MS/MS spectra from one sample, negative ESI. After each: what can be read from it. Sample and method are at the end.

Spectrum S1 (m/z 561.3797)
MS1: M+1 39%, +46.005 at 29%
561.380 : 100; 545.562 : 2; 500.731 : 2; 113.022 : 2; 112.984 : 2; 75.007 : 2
Best ion formula, uncertain: C33H53O7-. A better scan would help confirm this. It comes off at 6.8 min. Collision energy 21.5.

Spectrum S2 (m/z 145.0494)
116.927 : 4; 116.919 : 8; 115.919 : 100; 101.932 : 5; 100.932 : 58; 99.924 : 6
Reads as inorganic or metal-containing ion. The spectrum may be mixed. It comes off at 6.8 min. Collision energy 21.5.

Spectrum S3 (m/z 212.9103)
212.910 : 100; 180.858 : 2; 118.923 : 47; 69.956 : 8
Reads as inorganic or metal-containing ion. It comes off at 6.9 min. Collision energy 21.5.

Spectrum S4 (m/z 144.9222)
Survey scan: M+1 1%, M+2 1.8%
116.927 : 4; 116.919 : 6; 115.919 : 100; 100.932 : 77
Reads as inorganic or metal-containing ion. It comes off at 6.8 min. Collision energy 21.5.

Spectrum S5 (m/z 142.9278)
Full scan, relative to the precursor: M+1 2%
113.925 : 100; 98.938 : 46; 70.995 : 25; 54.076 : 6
Reads as inorganic or metal-containing ion. It comes off at 6.9 min. Collision energy 21.5.

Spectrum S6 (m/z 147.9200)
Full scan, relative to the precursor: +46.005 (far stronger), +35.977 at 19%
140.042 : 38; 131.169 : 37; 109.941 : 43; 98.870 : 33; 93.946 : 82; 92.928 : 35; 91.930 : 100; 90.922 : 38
Reads as inorganic or metal-containing ion. It comes off at 6.9 min. Collision energy 21.5.

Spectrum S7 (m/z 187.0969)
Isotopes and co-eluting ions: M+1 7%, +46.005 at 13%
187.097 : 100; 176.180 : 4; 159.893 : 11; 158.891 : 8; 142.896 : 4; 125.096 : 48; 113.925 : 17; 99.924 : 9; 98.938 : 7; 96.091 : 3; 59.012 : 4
Reads as inorganic or metal-containing ion. A better scan would help confirm this. It comes off at 6.9 min. Collision energy 21.5.

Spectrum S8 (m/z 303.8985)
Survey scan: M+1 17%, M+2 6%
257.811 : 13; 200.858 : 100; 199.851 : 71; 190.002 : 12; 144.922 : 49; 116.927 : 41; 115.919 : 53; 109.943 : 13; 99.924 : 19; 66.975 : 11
Reads as inorganic or metal-containing ion. It comes off at 6.9 min. Collision energy 21.5.

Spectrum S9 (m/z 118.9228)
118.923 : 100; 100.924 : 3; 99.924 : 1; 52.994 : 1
Reads as inorganic or metal-containing ion. A better scan would help confirm this. It comes off at 6.9 min. Collision energy 21.5.

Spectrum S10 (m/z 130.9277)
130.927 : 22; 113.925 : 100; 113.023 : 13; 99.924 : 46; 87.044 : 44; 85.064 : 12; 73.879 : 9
Reads as inorganic or metal-containing ion. It comes off at 6.8 min. Collision energy 21.5.

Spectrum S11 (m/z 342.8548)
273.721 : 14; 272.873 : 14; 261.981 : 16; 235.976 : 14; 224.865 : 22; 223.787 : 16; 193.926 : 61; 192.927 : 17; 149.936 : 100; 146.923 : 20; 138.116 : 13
Reads as inorganic or metal-containing ion. It comes off at 6.9 min. Collision energy 21.5.

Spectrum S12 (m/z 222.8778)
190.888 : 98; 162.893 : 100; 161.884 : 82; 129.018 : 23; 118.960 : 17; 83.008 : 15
Reads as inorganic or metal-containing ion. It comes off at 6.8 min. Collision energy 21.5.

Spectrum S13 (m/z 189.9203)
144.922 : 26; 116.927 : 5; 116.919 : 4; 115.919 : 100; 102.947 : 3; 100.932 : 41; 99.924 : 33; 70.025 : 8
Reads as inorganic or metal-containing ion. It comes off at 6.9 min. Collision energy 21.5.

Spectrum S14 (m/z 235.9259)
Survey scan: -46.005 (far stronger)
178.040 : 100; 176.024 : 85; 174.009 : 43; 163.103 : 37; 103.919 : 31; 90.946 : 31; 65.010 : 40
Reads as inorganic or metal-containing ion. A better scan would help confirm this. It comes off at 6.9 min. Collision energy 21.5.

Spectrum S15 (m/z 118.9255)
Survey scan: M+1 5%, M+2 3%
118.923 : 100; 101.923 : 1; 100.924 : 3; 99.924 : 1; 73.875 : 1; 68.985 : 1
Reads as inorganic or metal-containing ion. It comes off at 6.9 min. Collision energy 21.5.

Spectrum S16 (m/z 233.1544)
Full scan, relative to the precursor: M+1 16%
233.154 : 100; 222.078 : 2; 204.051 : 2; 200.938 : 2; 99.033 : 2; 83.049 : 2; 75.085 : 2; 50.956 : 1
Best ion formula, uncertain: C15H21O2-. A better scan would help confirm this. It comes off at 6.8 min. Collision energy 21.5.

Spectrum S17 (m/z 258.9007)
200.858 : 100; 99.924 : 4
Reads as inorganic or metal-containing ion. A better scan would help confirm this. It comes off at 6.9 min. Collision energy 21.5.

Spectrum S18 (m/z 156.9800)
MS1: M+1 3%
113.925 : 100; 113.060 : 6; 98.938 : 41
Reads as inorganic or metal-containing ion. It comes off at 6.8 min. Collision energy 21.5.

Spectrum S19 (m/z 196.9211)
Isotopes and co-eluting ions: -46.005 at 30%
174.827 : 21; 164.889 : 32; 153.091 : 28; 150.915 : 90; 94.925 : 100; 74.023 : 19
Reads as inorganic or metal-containing ion. It comes off at 6.9 min. Collision energy 21.5.

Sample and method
Organism or sample type: Solanum lycopersicum
Mass spectrometer: Thermo Q Exactive Plus Orbitrap
Study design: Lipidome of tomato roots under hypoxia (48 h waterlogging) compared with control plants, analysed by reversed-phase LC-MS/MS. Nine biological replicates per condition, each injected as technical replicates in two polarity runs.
Sample: extract: isopropanol/chloroform/methanol lipid extraction; method: C30 reversed phase, negative mode; material: roots; treatment: hypoxia (48 h waterlogging); strain: Moneymaker
Study: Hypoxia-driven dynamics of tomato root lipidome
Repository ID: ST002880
